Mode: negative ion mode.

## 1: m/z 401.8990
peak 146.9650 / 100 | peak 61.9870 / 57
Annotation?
Likely salt cluster ion: N5O15Na4-. (p = 0.97). tR 802 s. CE 30.

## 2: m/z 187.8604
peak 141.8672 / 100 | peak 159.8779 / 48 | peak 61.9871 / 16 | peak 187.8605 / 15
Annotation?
Likely inorganic or metal-containing ion. (p = 0.80). tR 803 s. CE 30.

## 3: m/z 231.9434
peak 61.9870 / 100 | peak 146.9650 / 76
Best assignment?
Likely inorganic or metal-containing ion. (p = 0.80). tR 803 s. CE 30.

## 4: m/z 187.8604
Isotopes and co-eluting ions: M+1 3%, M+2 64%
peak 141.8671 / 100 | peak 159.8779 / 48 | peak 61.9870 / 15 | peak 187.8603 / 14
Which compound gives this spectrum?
Likely inorganic or metal-containing ion. (p = 0.80). tR 800 s. CE 30.

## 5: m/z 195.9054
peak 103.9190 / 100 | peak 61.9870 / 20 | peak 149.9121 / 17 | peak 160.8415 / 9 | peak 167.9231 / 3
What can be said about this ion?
Likely inorganic or metal-containing ion. (p = 0.80). tR 800 s. CE 30.

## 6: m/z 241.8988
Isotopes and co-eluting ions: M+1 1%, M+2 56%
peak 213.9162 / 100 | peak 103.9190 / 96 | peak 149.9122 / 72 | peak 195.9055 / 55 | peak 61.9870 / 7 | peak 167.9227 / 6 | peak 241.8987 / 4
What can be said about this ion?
Likely inorganic or metal-containing ion. (p = 0.80). tR 800 s. CE 30.

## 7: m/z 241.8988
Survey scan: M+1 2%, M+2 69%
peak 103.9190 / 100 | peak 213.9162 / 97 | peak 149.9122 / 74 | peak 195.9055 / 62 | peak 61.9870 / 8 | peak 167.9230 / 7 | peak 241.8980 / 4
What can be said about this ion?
Likely inorganic or metal-containing ion. (p = 0.80). tR 803 s. CE 30.

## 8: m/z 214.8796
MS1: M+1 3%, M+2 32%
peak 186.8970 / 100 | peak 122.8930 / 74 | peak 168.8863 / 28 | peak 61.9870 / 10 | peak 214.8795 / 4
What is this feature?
Likely inorganic or metal-containing ion. (p = 0.80). tR 799 s. CE 30.

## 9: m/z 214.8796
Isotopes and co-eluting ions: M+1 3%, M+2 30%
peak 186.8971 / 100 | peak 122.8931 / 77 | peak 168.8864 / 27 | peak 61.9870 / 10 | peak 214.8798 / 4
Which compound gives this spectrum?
Likely inorganic or metal-containing ion. (p = 0.80). tR 803 s. CE 30.

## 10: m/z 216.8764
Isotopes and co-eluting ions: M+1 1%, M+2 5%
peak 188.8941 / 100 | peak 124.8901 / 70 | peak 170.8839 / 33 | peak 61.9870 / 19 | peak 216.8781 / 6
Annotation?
Likely inorganic or metal-containing ion. (p = 0.80). tR 803 s. CE 30.

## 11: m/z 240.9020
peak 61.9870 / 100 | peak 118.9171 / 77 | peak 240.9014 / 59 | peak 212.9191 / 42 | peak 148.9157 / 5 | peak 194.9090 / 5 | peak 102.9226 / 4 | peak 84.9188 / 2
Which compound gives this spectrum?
Likely inorganic or metal-containing ion. (p = 0.80). tR 802 s. CE 30.

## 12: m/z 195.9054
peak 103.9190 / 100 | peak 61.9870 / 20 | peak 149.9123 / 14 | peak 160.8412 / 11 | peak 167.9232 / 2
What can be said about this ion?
Likely inorganic or metal-containing ion. (p = 0.80). tR 804 s. CE 30.

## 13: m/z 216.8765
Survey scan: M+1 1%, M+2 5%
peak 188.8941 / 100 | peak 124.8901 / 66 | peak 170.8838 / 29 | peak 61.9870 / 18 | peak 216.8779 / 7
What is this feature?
Likely inorganic or metal-containing ion. (p = 0.80). tR 800 s. CE 30.

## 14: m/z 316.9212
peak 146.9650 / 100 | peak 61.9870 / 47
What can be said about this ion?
Likely salt cluster ion: N4O12Na3-. (p = 0.89). tR 804 s. CE 30.

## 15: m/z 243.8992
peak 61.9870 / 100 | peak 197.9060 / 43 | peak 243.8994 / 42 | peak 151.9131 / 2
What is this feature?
Likely inorganic or metal-containing ion. A better scan would help confirm this. (p = 0.78). tR 801 s. CE 30.

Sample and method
Source: Arabidopsis thaliana
MS platform: Thermo Q Exactive HF hybrid Orbitrap
Sample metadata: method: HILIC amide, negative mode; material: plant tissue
Project: Arabidopsis Nit1 knockout metabolomics
